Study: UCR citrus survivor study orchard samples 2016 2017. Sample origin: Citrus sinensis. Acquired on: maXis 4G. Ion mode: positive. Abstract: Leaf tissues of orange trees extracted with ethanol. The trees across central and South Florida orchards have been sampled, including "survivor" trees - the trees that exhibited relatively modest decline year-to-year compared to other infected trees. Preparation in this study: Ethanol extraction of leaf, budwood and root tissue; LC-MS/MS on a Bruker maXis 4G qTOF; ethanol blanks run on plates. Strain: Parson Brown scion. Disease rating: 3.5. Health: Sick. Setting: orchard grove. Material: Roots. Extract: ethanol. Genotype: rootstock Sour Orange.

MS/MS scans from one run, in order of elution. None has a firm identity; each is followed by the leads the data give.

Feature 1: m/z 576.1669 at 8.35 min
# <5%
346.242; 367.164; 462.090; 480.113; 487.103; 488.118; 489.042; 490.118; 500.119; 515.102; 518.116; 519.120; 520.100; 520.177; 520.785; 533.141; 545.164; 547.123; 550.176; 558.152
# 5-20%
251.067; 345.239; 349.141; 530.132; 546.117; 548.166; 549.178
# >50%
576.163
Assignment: Mass differences fit H2O to 558.152, C4H8 to 520.100.

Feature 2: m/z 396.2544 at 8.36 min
# <5%
81.073; 93.065; 97.104; 107.070 [C4H11O3+]; 145.102; 151.062; 167.050 [C12H7O+]; 176.074; 181.000; 189.155; 214.055; 230.923; 234.112 [C13H16NO3+]; 253.074; 285.117; 295.170 [C20H23O2+]; 310.182; 318.848; 328.159; 339.179
# 5-20%
150.055 [C8H8NO2+]; 161.131 [C12H17+]; 163.148 [C12H19+]; 328.189 [C20H26NO3+ loss of C5H8]; 329.190
# 20-50%
121.028 [C7H5O2+]
# >50%
166.051 [C8H8NO3+]; 396.253 [C25H34NO3+ precursor]
Assignment: Ion formula probably C25H34NO3+.

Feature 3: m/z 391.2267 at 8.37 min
# 5-20%
79.056; 81.070 [C6H9+]; 135.121; 161.133 [C12H17+]; 163.042; 163.149 [C12H19+]; 176.047; 190.053; 201.055 [C12H9O3+]; 229.083; 242.083; 256.105; 257.118 [C16H17O3+]; 267.118; 269.117 [C17H17O3+]; 283.137; 309.146 [C20H21O3+ loss of C6H10]; 358.996; 367.155; 374.846
# 20-50%
187.074 [C12H11O2+]; 213.056 [C13H9O3+]; 215.070 [C13H11O3+]; 349.138; 391.226 [C26H31O3+ precursor]
# >50%
175.040 [C10H7O3+]; 241.084 [C15H13O3+]; 255.101 [C16H15O3+]
Assignment: Ion formula probably C26H31O3+. This scan alone may not settle the call.
